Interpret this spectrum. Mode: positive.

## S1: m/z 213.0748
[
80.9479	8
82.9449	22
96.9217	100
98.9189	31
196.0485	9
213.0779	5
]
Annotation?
Ion formula C6H14KN4O2+; adduct and structure open. This ion alone may not settle the call. Much of the strong signal is not assigned to this ion. RT = 14 s

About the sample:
Source: Homo sapiens
MS platform: Q Exactive
Study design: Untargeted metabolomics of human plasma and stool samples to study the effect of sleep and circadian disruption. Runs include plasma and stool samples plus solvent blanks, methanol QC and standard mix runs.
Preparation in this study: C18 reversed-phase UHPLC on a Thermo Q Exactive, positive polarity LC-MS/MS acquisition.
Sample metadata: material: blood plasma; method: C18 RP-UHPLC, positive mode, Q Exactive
Project: ONR HumanStudy
Tags: Sleep
MassIVE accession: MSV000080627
